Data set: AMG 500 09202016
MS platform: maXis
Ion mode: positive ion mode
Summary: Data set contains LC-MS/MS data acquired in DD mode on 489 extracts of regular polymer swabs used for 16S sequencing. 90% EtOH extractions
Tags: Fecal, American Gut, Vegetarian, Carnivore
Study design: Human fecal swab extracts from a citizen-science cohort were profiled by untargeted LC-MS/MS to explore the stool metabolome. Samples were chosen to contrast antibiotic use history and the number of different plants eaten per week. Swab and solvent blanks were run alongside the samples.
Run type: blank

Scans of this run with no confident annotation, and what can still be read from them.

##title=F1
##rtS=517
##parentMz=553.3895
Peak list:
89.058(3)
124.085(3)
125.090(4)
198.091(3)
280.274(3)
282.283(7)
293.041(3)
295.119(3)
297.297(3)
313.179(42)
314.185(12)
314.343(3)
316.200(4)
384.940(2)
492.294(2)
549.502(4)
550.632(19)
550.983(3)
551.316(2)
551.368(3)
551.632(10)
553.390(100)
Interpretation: Tentatively vitamin e succinate, Cc1c(C)c2c(c(C)c1OC(=O)CCC(=O)O)CCC(C)(CCCC(C)CCCC(C)CCCC(C)C)O2 or a related isomer (C33H54O5, [M+Na]+). A better scan would help confirm this.
Structure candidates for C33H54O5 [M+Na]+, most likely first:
vitamin e succinate, Cc1c(C)c2c(c(C)c1OC(=O)CCC(=O)O)CCC(C)(CCCC(C)CCCC(C)CCCC(C)C)O2, p=0.31
CC(=O)OCC(=O)Oc1c(C)c(C)c2c(c1C)CCC(C)(CCCC(C)CCCC(C)CCCC(C)C)O2, p=0.04
CC(=O)Oc1c(C)c(C)c2c(c1C)CC(OC(C)=O)C(C)(CCCC(C)CCCC(C)CCCC(C)C)O2, p=0.03
not listed, p=0.62

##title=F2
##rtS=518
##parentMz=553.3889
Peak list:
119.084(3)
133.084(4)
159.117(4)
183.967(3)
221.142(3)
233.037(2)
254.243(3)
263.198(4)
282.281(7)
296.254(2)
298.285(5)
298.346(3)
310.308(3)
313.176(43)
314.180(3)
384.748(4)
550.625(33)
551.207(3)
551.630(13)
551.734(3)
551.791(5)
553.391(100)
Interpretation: Formula: undetermined. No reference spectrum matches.

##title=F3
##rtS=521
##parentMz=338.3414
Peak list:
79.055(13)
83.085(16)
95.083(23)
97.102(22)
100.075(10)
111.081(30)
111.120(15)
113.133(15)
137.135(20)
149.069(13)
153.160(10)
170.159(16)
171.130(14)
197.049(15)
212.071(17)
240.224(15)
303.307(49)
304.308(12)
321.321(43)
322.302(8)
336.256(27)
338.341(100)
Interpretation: Ion formula C22H44NO+; adduct and structure open.

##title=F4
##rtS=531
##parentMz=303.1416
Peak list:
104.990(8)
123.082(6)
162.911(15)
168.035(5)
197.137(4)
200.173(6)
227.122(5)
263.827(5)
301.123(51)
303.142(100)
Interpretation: Candidate ion formulas, none certain: C18H23O2S+, score 0.16. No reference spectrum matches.

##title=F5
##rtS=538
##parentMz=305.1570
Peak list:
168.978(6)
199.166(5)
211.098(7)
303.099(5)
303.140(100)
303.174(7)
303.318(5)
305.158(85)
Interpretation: Candidate ion formulas, none certain: C18H25O2S+, score 0.08. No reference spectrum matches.

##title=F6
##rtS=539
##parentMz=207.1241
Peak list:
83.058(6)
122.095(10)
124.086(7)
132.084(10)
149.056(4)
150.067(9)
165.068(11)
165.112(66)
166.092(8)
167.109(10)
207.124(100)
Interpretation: Best ion formula, uncertain: C10H15N4O+. A better scan would help confirm this.

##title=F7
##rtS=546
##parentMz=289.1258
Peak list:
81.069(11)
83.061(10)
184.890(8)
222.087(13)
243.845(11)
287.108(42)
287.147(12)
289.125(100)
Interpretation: Candidate ion formulas, none certain: C17H21O2S+, score 0.15. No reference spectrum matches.

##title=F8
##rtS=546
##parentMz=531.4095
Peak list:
77.005(15) C2H5OS+
85.100(36) C6H13+
97.101(19) C7H13+
99.120(48)
105.000(100) C3H5O2S+
111.114(16)
113.132(47) C8H17+
123.010(40) C3H7O3S+
126.137(10)
128.154(12)
158.997(15)
161.027(10) C6H9O3S+
169.195(22) C12H25+
192.898(17)
274.186(25)
283.266(11)
291.195(16) C18H27O3+
293.202(13)
345.209(58) C18H33O4S+ loss of C12H26O
413.909(17)
529.341(24)
531.403(57) C30H59O5S+ precursor
Interpretation: Likely CCCCCCCCCCCCOC(=O)CCSCCC(=O)OCCCCCCC(O)CCCCC or a close isomer (C30H58O5S, [M+H]+).
Structure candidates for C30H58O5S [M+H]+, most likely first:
Didodecyl 3,3'-sulphinylbispropionate, CCCCCCCCCCCCOC(=O)CC[S+]([O-])CCC(=O)OCCCCCCCCCCCC, p=0.21
CCCCCCCCCCCCOC(=O)CCSCCC(=O)OCCCCCCC(O)CCCCC, p=0.15
not listed, p=0.64
